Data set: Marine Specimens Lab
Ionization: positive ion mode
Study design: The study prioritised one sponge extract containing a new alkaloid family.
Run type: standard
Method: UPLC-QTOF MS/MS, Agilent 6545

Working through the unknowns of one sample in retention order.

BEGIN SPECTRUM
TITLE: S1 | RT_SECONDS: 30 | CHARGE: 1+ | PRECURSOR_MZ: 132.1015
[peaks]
m/z: 55.933 | int: 115 / m/z: 56.942 | int: 48 / m/z: 58.064 | int: 999 | ion: C3H8N+ (loss of C3H6O2) / m/z: 59.069 | int: 104 / m/z: 70.955 | int: 21 / m/z: 71.927 | int: 21 / m/z: 72.936 | int: 70 / m/z: 106.067 | int: 29
END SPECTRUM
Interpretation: C6H14NO2+; most likely C6H13NO2 as [M+H]+. No structure assigned. Likely class: Carboxylic acids and derivatives. Confidence 0.73.

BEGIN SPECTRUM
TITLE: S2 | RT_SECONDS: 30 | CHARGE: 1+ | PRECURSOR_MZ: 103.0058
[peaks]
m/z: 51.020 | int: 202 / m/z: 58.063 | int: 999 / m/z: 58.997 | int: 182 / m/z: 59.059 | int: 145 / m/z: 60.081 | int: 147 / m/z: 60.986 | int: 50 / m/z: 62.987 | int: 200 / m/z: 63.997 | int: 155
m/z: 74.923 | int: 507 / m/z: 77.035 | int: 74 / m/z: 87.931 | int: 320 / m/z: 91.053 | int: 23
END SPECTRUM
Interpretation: Reads as inorganic or metal-containing ion. This scan alone may not settle the call. Confidence 0.74.

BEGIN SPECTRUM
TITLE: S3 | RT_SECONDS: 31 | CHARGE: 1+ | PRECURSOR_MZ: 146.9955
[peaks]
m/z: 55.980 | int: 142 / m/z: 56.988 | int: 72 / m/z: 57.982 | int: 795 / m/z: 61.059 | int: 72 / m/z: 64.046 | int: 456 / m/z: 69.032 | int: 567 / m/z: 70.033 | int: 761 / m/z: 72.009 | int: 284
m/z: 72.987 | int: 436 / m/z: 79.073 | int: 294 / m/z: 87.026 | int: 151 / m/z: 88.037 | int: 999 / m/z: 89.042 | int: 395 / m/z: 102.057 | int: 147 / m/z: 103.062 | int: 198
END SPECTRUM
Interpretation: Reads as inorganic or metal-containing ion. This scan alone may not settle the call. Confidence 0.78.

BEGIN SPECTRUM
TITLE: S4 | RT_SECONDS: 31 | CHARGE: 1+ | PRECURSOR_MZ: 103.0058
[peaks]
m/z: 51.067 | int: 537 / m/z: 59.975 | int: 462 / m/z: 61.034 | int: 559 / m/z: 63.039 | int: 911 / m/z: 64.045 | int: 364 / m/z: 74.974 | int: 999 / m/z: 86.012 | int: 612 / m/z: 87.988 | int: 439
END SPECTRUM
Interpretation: Reads as inorganic or metal-containing ion. This scan alone may not settle the call. Confidence 0.78.

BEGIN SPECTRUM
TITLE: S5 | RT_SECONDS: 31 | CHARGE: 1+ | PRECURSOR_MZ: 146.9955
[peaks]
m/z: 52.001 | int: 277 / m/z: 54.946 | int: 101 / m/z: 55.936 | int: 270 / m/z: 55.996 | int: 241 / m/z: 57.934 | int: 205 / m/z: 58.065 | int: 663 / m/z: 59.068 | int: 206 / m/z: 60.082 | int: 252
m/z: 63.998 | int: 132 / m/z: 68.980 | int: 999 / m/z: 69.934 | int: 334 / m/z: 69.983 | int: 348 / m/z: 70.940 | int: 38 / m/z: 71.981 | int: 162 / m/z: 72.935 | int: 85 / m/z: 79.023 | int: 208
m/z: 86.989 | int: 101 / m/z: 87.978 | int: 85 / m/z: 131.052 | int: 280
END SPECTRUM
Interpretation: Reads as inorganic or metal-containing ion. This scan alone may not settle the call. Confidence 0.76.

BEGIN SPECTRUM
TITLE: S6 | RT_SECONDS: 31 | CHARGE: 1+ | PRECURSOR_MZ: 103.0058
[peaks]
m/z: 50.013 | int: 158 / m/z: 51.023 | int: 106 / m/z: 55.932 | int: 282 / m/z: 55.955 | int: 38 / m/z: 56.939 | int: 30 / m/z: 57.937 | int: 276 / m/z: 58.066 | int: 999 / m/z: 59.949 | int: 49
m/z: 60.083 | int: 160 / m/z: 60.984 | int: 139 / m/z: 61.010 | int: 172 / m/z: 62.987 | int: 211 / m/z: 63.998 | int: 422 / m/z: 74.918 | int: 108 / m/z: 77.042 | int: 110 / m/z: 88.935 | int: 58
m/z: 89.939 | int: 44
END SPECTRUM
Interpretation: Reads as inorganic or metal-containing ion. This scan alone may not settle the call. Confidence 0.77.

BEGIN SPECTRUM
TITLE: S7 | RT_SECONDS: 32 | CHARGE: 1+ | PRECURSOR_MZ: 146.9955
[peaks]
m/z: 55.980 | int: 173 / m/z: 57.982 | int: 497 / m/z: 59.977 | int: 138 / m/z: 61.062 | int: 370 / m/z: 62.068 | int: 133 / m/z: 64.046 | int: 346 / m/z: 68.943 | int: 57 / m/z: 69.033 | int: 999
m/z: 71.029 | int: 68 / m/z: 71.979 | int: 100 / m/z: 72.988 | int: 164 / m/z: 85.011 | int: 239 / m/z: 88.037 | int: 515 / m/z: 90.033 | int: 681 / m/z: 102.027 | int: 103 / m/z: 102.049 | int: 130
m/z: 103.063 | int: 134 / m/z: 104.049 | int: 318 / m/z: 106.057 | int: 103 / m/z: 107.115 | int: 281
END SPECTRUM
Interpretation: Reads as inorganic or metal-containing ion. This scan alone may not settle the call. Confidence 0.78.

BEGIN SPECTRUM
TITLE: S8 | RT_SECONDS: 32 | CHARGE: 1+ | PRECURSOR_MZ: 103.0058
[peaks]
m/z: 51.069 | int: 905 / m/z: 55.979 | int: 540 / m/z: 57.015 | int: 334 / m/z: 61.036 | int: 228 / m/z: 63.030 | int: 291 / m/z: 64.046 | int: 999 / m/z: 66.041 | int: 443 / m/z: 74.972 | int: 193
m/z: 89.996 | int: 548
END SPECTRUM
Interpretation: Reads as inorganic or metal-containing ion. This scan alone may not settle the call. Confidence 0.78.

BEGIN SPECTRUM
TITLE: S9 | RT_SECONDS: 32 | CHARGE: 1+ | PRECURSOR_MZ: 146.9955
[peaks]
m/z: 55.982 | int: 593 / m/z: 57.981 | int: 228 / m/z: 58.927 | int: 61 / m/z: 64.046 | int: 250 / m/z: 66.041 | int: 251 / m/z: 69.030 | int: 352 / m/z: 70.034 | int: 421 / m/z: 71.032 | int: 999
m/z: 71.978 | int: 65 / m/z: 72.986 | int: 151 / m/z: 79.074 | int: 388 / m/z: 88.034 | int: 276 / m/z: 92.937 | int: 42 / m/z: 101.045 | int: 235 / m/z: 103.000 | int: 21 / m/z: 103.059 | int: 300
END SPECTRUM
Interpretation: Reads as inorganic or metal-containing ion. This scan alone may not settle the call. Confidence 0.77.

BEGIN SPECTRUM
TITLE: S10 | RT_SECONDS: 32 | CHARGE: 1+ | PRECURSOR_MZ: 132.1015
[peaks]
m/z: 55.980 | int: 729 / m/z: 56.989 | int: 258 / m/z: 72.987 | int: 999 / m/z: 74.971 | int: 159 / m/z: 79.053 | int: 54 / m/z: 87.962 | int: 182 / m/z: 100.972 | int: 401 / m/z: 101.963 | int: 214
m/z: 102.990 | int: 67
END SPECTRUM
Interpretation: The ion is C6H14NO2+. Some main peaks are unassigned, so the spectrum may be mixed.

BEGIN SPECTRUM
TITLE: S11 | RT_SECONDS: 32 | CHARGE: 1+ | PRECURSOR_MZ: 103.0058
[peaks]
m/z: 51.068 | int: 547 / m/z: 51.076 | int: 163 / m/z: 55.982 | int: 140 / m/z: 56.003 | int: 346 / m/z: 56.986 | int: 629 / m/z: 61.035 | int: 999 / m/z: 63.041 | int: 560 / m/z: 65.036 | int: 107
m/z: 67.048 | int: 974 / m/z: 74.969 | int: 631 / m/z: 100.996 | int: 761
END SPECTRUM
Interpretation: Reads as inorganic or metal-containing ion. This scan alone may not settle the call. Confidence 0.78.

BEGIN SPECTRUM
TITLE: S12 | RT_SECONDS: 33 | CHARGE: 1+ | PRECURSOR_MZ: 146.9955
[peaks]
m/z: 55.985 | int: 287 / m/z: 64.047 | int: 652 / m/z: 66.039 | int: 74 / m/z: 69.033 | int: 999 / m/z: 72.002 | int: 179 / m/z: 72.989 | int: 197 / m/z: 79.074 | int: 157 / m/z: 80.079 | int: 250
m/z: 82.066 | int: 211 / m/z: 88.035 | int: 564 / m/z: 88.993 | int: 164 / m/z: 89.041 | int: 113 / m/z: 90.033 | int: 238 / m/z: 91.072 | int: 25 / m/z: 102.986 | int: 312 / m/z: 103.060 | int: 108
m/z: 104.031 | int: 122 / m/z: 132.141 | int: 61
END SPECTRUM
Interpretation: Reads as inorganic or metal-containing ion. This scan alone may not settle the call. Confidence 0.78.

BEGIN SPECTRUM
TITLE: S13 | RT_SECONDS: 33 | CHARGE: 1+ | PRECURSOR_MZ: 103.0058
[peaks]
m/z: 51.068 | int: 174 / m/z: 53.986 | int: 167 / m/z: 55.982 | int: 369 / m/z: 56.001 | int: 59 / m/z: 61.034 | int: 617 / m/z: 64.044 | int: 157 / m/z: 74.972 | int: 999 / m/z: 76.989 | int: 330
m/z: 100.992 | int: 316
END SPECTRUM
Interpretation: Reads as inorganic or metal-containing ion. This scan alone may not settle the call. Confidence 0.78.

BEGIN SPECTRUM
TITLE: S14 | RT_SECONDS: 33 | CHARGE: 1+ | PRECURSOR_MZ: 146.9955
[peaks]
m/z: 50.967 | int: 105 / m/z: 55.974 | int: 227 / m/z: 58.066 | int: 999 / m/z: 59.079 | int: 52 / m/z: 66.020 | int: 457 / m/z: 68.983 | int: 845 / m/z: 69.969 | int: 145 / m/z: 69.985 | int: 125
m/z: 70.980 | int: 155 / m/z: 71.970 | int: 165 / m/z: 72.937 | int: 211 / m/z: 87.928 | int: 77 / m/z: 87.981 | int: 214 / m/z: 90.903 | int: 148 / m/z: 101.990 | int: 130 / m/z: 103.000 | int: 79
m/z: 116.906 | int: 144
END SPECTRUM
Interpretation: Reads as inorganic or metal-containing ion. This scan alone may not settle the call. Confidence 0.78.

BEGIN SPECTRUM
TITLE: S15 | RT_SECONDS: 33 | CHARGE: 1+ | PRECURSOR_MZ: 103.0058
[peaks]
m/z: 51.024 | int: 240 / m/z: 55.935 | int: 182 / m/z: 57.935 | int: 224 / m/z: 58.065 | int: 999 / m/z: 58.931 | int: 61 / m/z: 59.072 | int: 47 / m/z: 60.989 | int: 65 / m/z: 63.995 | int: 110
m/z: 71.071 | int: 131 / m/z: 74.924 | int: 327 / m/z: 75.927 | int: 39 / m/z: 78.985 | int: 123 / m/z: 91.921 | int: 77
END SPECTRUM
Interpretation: Reads as inorganic or metal-containing ion. This scan alone may not settle the call. Confidence 0.77.
